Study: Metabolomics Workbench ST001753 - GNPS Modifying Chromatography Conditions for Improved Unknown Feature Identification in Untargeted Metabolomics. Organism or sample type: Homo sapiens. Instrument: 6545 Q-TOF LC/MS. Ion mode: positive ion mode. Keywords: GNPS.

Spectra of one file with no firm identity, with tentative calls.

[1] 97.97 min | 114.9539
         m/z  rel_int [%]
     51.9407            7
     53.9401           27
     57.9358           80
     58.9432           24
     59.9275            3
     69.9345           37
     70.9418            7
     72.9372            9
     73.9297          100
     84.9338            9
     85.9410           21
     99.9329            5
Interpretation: Reads as inorganic or metal-containing ion. Confidence 0.80.

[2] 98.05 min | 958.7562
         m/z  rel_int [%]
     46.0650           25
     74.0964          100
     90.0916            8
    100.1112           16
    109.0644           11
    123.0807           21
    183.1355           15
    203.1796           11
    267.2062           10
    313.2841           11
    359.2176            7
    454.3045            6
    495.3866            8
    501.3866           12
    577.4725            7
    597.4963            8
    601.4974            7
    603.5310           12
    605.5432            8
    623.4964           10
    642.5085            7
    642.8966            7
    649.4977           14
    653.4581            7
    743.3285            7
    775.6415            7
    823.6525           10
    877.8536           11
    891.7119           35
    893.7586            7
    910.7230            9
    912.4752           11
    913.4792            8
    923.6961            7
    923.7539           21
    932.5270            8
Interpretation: Small ions: 123.0807 C8H11O+, 100.1112 C6H14N+, 90.0916 C4H12NO+, 74.0964 C4H12N+, 46.0650 C2H8N+.

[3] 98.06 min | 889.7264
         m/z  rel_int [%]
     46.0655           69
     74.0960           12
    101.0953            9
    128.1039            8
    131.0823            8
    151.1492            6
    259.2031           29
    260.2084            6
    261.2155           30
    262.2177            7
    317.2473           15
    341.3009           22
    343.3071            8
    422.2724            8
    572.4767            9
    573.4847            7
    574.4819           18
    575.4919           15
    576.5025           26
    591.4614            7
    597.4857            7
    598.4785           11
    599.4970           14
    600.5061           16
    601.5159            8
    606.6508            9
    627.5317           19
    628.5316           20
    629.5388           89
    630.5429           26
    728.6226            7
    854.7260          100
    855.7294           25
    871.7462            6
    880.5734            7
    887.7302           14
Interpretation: Small ions: 74.0960 C4H12N+, 46.0655 C2H8N+.

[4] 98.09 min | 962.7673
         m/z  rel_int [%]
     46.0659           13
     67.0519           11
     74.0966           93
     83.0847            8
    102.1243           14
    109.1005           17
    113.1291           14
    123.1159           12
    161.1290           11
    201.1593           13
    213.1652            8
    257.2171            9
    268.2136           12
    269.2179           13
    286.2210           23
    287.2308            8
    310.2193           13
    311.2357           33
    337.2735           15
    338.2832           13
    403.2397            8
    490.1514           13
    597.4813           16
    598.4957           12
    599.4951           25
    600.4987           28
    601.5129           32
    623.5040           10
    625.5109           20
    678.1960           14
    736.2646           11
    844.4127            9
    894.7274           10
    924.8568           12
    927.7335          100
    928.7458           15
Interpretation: Neutral losses: H2O + NH3 to 927.7335. Small ions: 123.1159 C9H15+, 109.1005 C8H13+, 83.0847 C6H11+, 74.0966 C4H12N+, 46.0659 C2H8N+.

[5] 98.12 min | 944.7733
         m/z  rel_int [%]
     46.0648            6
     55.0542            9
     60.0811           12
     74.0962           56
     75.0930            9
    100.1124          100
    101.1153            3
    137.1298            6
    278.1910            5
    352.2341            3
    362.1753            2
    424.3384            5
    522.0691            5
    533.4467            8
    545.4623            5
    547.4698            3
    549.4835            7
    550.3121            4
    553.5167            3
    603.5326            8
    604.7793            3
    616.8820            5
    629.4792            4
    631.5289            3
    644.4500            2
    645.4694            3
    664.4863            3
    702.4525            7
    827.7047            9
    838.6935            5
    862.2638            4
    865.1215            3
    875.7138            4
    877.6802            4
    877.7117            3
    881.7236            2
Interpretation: Small ions: 100.1124 C6H14N+, 74.0962 C4H12N+, 60.0811 C3H10N+, 55.0542 C4H7+, 46.0648 C2H8N+.

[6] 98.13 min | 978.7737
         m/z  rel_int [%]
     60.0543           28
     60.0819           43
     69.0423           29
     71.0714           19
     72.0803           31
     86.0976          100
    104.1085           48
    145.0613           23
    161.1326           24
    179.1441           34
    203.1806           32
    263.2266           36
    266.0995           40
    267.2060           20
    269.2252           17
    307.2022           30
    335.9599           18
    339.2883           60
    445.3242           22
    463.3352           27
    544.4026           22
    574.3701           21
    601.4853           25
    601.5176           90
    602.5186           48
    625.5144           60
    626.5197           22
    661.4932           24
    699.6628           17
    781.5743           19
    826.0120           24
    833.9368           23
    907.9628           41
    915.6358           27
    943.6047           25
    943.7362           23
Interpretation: Neutral losses: H2O + NH3 to 943.7362. Small ions: 161.1326 C12H17+, 72.0803 C4H10N+.

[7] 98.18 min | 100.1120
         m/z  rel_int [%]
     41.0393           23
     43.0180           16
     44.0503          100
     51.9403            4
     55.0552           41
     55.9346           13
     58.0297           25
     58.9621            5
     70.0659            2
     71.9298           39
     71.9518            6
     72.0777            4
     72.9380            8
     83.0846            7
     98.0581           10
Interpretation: Ion formula probably C6H14N+. The call may need more than this one scan.

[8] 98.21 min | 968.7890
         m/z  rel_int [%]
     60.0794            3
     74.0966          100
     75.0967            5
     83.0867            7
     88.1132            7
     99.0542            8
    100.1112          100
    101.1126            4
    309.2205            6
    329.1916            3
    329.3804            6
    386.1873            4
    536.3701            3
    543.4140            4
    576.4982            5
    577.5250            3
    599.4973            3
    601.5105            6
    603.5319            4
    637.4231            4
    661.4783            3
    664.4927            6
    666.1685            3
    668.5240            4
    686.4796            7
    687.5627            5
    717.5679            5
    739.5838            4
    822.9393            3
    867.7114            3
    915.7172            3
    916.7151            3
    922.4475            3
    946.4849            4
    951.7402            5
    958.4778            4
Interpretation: Small ions: 100.1112 C6H14N+, 74.0966 C4H12N+.

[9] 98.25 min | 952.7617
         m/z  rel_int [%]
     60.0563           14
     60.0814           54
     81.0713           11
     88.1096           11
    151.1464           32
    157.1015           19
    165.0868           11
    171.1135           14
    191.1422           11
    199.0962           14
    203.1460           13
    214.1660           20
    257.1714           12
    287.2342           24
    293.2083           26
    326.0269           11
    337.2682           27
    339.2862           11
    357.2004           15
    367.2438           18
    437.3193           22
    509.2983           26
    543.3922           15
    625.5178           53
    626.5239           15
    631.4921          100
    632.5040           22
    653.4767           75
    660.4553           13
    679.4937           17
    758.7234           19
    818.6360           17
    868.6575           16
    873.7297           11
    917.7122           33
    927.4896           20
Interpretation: Small ions: 157.1015 C12H13+, 60.0814 C3H10N+.

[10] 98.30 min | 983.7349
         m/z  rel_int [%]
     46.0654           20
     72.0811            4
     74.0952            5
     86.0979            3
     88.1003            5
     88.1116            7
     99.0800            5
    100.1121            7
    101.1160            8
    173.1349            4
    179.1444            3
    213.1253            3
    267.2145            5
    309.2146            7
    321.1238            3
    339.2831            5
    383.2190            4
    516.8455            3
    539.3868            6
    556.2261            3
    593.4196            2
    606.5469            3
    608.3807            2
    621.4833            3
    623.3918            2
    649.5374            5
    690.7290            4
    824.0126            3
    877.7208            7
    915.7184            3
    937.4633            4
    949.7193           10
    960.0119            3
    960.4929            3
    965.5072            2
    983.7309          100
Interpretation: Small ions: 100.1121 C6H14N+, 88.1116 C5H14N+, 72.0811 C4H10N+, 46.0654 C2H8N+.

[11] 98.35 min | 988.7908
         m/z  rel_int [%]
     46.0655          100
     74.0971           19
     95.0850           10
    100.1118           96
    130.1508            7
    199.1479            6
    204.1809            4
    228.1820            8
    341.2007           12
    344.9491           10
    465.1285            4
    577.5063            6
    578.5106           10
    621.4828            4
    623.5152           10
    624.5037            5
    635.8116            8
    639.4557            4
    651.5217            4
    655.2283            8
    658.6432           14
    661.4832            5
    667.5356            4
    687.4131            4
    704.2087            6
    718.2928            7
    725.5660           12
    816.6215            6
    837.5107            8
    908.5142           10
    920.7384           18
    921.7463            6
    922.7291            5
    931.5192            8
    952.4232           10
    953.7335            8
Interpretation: Small ions: 100.1118 C6H14N+, 95.0850 C7H11+, 74.0971 C4H12N+, 46.0655 C2H8N+.

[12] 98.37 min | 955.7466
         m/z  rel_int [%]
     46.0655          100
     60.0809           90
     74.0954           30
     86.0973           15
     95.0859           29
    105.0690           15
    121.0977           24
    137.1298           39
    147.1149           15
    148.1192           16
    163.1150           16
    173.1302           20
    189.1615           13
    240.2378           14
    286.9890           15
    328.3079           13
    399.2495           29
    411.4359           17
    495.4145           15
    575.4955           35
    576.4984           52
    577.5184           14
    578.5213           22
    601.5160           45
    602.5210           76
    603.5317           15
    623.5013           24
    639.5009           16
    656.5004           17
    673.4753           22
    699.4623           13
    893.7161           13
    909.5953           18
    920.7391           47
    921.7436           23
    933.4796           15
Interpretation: Small ions: 105.0690 C8H9+, 95.0859 C7H11+, 60.0809 C3H10N+, 46.0655 C2H8N+.

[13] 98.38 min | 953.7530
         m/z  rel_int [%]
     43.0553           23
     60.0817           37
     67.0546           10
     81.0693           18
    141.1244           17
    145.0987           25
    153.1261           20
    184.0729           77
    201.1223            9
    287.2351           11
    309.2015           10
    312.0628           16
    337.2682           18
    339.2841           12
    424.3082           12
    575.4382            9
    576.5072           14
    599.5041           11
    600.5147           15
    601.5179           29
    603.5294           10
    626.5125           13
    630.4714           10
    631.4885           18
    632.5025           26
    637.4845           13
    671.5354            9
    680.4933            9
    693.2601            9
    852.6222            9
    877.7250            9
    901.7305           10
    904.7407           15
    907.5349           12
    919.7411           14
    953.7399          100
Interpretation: Small ions: 81.0693 C6H9+, 67.0546 C5H7+.

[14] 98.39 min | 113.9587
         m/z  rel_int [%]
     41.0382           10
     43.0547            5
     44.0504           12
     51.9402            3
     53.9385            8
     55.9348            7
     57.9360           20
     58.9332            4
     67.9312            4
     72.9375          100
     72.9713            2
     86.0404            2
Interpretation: Reads as inorganic or metal-containing ion. Confidence 0.80.

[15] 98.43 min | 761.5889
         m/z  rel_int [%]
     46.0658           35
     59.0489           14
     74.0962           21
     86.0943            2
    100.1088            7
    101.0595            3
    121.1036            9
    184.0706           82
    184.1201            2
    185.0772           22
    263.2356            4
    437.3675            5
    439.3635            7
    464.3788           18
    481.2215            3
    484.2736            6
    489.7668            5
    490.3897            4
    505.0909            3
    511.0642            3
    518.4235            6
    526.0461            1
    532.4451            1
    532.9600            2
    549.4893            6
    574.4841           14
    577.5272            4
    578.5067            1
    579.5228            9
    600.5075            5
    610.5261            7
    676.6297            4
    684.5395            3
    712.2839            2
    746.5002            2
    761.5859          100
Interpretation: Ion formula probably C42H83NO8P+. What was isolated is the M+1 isotope of that ion.
